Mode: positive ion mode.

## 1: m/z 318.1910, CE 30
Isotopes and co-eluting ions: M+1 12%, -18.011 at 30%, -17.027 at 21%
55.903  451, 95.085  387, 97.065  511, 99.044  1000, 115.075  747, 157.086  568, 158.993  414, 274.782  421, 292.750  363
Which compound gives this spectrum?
Composition C15H28NO6+; not identified further. This scan alone may not settle the call. Retention 7.4 min.

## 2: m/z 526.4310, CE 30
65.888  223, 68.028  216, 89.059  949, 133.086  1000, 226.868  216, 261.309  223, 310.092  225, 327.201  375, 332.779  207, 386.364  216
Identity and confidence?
C27H60NO8+; most likely C27H56O8 as [M+NH4]+. No structure assigned. This scan alone may not settle the call. Retention 7.4 min.
Ranked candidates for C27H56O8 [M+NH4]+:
CCCCCCCCCCCCCOCCOCCOCCOCCOCCOCCOCCO, p=0.21
CCCCCCCCCCCC(C)OCCOCCOCCOCCOCCOCCOCCO (in silico), p=0.05
other, p=0.74

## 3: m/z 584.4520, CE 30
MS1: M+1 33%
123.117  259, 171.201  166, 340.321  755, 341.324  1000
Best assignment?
Composition C33H62NO7+; not identified further. This scan alone may not settle the call. Retention 7.4 min.

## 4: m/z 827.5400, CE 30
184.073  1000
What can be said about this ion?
Probably PC 40:10, C48H76NO8P, as [M+H]+. The selected precursor is its M+1 isotope peak. Retention 7.4 min.

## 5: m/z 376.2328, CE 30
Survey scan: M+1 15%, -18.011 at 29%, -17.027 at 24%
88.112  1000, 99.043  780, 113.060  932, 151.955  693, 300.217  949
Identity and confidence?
Tentative composition C18H34NO7+. Retention 7.4 min.

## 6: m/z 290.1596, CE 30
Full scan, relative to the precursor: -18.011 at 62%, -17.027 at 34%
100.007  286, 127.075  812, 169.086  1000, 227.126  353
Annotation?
Tentative composition C13H24NO6+. Retention 7.4 min.
Ranked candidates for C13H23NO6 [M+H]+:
diethyl 2-[(2S)-4-methyl-1-nitropentan-2-yl]propanedioate, CCOC(=O)C(C(=O)OCC)C(CC(C)C)C[N+](=O)[O-], p=0.18
other, p=0.82

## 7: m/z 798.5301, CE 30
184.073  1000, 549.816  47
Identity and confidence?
Tentative composition C43H77NO10P+. This scan alone may not settle the call. The spectrum may be mixed. Retention 7.4 min.

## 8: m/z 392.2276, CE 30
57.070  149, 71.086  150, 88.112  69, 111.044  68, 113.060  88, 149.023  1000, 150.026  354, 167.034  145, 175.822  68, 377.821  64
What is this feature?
Tentative composition C18H34NO8+. This spectrum alone may not be enough to confirm it. The spectrum may be mixed. Retention 7.4 min.

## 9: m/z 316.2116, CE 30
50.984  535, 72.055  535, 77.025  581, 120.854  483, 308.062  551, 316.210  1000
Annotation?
Tentative composition C16H30NO5+. This scan alone may not settle the call. Much of the strong signal is not assigned to this ion. The spectrum may be mixed. Retention 7.4 min.

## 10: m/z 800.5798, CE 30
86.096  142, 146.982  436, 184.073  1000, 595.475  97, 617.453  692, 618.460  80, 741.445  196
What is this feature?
Main product ions: 617.453 C34H66O7P+, 184.073 C5H15NO4P+, 86.096 C5H12N+. C44H83NO9P+; most likely C44H82NO9P as [M+H]+. No structure assigned. Likely class: Glycerophospholipids. The spectrum may be mixed. Retention 7.4 min.

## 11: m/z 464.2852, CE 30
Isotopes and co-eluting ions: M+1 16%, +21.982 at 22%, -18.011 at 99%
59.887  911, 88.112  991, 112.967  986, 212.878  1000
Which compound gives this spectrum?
Tentative composition C22H42NO9+. Another ion of the same compound would help confirm this. Much of the strong signal is not assigned to this ion. Retention 7.4 min.

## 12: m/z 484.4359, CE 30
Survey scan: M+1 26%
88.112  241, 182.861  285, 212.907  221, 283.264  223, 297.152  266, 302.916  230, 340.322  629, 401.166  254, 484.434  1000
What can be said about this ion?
Tentative composition C29H58NO4+. Retention 7.4 min.

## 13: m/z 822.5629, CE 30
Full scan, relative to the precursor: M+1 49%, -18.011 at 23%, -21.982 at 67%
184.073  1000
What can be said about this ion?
Tentative composition C44H82NNaO9P+. Likely class: Glycerophospholipids. Another ion of the same compound would help confirm this. Retention 7.4 min.

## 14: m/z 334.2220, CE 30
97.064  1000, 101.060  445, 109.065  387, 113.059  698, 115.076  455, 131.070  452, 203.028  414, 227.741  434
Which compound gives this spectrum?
Fragment formulas: 131.070 C6H11O3+, 115.076 C6H11O2+, 113.059 C6H9O2+, 97.064 C6H9O+. C16H32NO6+; most likely C16H28O6 as [M+NH4]+. No structure assigned. The spectrum may be mixed. Retention 7.4 min.

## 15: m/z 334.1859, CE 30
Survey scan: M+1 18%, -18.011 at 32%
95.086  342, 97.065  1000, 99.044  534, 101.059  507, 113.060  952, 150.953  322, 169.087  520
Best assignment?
Composition C15H28NO7+; not identified further. This scan alone may not settle the call. Retention 7.4 min.

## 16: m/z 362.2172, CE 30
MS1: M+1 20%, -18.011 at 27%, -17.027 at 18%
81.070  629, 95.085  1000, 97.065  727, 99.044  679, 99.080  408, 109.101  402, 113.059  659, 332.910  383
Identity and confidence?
Tentative composition C17H32NO7+. This scan alone may not settle the call. Retention 7.4 min.

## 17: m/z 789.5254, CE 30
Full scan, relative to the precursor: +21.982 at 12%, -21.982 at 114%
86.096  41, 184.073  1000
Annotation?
Tentative composition C45H75NO8P+. Likely class: Glycerophospholipids. The selected precursor is its M+1 isotope peak. Retention 7.4 min.

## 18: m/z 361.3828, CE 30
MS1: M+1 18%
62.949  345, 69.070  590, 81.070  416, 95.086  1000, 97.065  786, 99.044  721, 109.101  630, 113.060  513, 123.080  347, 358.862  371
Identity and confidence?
Tentative composition C26H49+. This scan alone may not settle the call. Much of the strong signal is not assigned to this ion. Retention 7.4 min.

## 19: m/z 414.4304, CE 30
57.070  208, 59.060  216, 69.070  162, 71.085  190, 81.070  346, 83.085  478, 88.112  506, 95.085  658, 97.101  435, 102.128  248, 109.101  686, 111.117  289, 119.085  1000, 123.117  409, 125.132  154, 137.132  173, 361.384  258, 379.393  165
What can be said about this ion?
Tentative composition C26H56NO2+. The spectrum may be mixed. Retention 7.4 min.

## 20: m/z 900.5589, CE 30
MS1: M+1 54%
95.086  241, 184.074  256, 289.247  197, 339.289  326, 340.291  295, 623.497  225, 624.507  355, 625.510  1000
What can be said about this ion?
Tentative composition C47H83NO13P+. Likely class: Glycerophospholipids. This scan alone may not settle the call. Retention 7.4 min.

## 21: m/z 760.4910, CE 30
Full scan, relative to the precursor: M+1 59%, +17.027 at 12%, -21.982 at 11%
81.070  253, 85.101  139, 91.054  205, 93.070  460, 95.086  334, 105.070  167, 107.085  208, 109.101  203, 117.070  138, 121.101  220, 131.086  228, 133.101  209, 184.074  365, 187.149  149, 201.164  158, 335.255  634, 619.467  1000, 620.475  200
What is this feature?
Fragment formulas: 184.074 C5H15NO4P+, 95.086 C7H11+, 93.070 C7H9+, 81.070 C6H9+. Composition C43H71NO8P+; not identified further. Likely class: Glycerophospholipids. Retention 7.4 min.

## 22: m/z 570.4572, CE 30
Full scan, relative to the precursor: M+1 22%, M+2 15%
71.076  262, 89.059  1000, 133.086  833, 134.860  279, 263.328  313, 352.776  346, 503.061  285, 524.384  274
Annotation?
C29H64NO9+; most likely C29H60O9 as [M+NH4]+. No structure assigned. This scan alone may not settle the call. Retention 7.4 min.
Ranked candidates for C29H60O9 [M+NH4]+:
CCCCCCCCCCCCCOCCOCCOCCOCCOCCOCCOCCOCCO, p=0.29
CC(C)CCCCCCCCCCOCCOCCOCCOCCOCCOCCOCCOCCO, p=0.04
CCCCCCCCCCCCOCC(C)OCCOCCOCCOCCOCCOCCOCCO, p=0.03
other, p=0.64

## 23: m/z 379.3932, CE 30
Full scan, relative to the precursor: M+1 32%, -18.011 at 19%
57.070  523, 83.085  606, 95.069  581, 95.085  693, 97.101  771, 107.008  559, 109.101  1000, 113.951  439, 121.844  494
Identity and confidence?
Composition C26H51O+; not identified further. This scan alone may not settle the call. Retention 7.4 min.
Ranked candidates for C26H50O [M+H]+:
hexacos-3-en-2-one, CCCCCCCCCCCCCCCCCCCCCCC=CC(C)=O, p=0.34
other, p=0.66

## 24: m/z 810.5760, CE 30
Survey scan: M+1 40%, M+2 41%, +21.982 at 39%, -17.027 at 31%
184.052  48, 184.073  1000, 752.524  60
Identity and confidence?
C42H83NO11P+; most likely C42H82NO11P as [M+H]+. No structure assigned. The selected precursor is its M+2 isotope peak. Retention 7.4 min.

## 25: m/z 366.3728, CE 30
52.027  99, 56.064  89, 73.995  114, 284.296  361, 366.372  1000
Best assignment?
Composition C24H48NO+; not identified further. This scan alone may not settle the call. The spectrum may be mixed. Retention 7.4 min.

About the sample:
Acquired on: Thermo Orbitrap ID-X Tribrid
Study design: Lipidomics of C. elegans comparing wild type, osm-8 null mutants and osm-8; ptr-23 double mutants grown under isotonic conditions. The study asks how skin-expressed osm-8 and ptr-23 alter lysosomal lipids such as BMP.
Method: positive mode lipidomics, C18
Run type: pooled QC
Run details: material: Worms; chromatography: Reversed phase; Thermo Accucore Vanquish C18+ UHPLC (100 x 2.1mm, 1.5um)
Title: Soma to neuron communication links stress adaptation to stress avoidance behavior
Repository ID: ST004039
